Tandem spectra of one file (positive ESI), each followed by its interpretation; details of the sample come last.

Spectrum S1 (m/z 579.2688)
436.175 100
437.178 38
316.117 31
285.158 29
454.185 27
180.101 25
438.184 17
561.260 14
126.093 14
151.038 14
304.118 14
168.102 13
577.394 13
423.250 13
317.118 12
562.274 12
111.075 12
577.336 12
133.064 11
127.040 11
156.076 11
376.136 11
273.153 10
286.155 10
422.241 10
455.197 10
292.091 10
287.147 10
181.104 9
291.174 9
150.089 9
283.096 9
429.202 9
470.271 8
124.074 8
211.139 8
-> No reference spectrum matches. Formula: undetermined. Small ions: 156.076 C6H10N3O2+, 133.064 C9H9O+. It comes off at 6.1 min.

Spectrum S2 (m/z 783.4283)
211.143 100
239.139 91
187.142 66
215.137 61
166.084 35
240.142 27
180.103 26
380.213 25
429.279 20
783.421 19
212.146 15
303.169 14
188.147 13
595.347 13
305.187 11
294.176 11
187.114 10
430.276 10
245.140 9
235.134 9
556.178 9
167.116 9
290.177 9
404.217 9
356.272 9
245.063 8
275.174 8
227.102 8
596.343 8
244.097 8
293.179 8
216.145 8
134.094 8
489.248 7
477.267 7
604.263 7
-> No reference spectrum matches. Formula: undetermined. It comes off at 6.3 min.

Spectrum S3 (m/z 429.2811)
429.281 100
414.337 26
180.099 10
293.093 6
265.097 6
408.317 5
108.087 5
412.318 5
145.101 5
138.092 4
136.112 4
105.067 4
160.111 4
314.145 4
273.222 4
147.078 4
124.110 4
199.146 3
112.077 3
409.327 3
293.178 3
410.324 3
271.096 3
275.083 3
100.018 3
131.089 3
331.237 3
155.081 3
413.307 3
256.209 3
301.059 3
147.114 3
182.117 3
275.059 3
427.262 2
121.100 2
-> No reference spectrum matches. Formula: undetermined. Small ions: 155.081 C7H11N2O2+, 136.112 C9H14N+, 121.100 C9H13+. It comes off at 6.3 min.

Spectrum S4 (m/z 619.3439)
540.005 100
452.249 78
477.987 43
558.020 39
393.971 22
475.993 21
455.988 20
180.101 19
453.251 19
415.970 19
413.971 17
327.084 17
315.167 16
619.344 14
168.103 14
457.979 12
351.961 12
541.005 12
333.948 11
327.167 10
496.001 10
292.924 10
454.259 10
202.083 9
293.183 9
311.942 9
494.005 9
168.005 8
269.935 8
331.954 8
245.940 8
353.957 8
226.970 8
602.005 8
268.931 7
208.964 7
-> Composition C33H48N4NaO6+; not identified further. Another ion of the same compound would help confirm this. Some main peaks are unassigned, so the spectrum may be mixed. It comes off at 6.6 min.

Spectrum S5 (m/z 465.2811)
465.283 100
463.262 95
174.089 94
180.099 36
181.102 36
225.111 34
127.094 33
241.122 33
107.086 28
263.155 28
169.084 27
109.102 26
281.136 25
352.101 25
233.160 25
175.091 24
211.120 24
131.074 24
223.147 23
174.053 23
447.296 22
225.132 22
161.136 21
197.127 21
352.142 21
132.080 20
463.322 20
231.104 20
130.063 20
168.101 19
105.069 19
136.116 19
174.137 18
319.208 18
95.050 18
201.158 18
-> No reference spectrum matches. Formula: undetermined. Small ions: 168.101 C9H14NO2+, 132.080 C9H10N+, 105.069 C8H9+. It comes off at 6.7 min.

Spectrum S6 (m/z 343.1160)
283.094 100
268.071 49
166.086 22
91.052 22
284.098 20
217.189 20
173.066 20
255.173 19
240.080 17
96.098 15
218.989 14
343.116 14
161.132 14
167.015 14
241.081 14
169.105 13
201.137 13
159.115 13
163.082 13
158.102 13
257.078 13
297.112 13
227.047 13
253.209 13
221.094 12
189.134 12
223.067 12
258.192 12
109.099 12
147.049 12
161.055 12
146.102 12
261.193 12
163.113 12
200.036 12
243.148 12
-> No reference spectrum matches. Formula: undetermined. Mass differences fit C2H4O2 to 283.094. Small ions: 161.132 C12H17+. It comes off at 6.9 min.

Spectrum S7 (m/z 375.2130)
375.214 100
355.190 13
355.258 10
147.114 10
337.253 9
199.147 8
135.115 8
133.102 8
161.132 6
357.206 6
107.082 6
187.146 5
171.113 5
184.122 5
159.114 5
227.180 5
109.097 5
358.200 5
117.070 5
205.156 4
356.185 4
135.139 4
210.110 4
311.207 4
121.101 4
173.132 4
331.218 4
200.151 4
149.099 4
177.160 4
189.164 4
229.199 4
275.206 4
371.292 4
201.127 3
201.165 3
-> Ion formula probably C20H32NaO5+. This scan alone may not settle the call. It comes off at 6.9 min.

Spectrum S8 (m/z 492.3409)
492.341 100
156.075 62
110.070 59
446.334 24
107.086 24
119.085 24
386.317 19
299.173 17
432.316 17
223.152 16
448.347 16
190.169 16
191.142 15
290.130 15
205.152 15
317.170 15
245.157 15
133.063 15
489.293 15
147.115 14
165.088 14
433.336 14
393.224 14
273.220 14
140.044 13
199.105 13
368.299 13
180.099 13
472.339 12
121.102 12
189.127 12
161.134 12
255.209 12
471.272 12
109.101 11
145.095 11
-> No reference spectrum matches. Candidate ion formulas, none certain: C23H52NNaO6P+ (score 0.09, explains 52%). Mass differences fit CH2O2 to 446.334. Small ions: 119.085 C9H11+, 109.101 C8H13+, 107.086 C8H11+. It comes off at 7.0 min.

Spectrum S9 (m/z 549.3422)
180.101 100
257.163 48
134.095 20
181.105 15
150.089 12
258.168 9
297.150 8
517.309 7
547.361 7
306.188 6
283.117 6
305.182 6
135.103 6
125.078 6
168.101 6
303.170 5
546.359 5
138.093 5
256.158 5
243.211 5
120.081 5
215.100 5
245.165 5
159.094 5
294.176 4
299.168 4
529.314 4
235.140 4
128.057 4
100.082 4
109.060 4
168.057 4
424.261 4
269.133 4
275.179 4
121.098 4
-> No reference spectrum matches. Formula: undetermined. Small ions: 168.101 C9H14NO2+, 134.095 C9H12N+. It comes off at 7.2 min.

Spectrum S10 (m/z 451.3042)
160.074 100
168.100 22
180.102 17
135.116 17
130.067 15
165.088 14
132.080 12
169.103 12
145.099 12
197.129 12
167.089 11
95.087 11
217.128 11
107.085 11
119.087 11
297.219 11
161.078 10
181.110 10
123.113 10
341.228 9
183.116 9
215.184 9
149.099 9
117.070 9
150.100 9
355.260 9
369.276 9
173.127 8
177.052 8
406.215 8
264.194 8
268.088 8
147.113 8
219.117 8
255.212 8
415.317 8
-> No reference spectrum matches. Formula: undetermined. Small ions: 173.127 C8H17N2O2+, 135.116 C10H15+, 132.080 C9H10N+, 107.085 C8H11+. It comes off at 7.2 min.

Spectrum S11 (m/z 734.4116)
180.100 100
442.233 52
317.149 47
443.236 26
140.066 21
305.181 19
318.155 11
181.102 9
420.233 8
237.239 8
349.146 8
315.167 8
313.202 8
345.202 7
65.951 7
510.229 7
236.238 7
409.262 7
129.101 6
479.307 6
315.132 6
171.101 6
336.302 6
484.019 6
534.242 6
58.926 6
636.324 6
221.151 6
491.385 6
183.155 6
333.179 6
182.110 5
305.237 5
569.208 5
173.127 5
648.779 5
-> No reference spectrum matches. Formula: undetermined. Small ions: 173.127 C8H17N2O2+, 171.101 C9H15O3+. It comes off at 7.4 min.

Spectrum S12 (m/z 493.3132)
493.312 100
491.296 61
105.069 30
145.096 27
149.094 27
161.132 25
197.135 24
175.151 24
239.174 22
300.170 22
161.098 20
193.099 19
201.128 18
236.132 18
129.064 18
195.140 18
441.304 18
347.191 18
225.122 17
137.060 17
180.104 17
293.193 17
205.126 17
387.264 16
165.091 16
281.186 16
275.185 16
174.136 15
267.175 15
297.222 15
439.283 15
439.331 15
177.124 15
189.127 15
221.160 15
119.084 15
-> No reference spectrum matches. Formula: undetermined. Small ions: 165.091 C10H13O2+, 161.132 C12H17+, 145.096 C6H13N2O2+. It comes off at 7.6 min.

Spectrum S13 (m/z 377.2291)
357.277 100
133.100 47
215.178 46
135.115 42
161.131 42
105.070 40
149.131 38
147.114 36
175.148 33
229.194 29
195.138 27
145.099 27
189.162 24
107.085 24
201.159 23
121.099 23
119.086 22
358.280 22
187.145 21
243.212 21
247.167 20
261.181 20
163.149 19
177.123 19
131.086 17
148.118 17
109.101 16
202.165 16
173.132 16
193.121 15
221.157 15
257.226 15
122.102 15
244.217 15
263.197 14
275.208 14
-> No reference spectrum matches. Formula: undetermined. Small ions: 173.132 C13H17+, 109.101 C8H13+, 107.085 C8H11+, 105.070 C8H9+. It comes off at 7.6 min.

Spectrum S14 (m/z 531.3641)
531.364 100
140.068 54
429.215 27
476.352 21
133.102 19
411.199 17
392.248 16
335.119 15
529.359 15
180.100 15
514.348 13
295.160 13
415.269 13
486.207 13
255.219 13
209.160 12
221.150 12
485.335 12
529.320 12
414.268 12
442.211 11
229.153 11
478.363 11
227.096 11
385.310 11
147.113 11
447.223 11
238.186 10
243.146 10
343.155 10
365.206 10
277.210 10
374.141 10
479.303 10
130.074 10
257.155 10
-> Ion formula probably C30H52NaO6+. This scan alone may not settle the call. Some main peaks are unassigned, so the spectrum may be mixed. It comes off at 7.8 min.

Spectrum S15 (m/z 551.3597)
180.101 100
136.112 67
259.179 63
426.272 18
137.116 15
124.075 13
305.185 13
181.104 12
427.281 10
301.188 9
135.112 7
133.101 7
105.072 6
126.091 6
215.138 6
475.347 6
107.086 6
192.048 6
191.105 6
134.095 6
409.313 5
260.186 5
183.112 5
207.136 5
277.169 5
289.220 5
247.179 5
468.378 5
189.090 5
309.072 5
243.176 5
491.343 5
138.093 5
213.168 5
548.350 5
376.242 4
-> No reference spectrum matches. Formula: undetermined. Small ions: 136.112 C9H14N+, 135.112 C5H15N2O2+, 134.095 C9H12N+, 133.101 C10H13+, 124.075 C7H10NO+. It comes off at 8.2 min.

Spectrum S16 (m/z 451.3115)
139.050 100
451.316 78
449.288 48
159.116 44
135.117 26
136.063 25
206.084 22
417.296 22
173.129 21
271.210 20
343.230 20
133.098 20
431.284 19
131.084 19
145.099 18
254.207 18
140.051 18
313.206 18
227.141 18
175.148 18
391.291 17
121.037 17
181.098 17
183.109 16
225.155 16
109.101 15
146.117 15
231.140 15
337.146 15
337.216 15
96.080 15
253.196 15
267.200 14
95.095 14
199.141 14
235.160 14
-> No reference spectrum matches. Formula: undetermined. Small ions: 159.116 C12H15+, 146.117 C7H16NO2+, 139.050 C6H7N2O2+, 109.101 C8H13+, 96.080 C6H10N+. It comes off at 8.3 min.

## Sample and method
Organisms in the study include: Homo sapiens, Rattus norvegicus
Acquired on: maXis
Preparation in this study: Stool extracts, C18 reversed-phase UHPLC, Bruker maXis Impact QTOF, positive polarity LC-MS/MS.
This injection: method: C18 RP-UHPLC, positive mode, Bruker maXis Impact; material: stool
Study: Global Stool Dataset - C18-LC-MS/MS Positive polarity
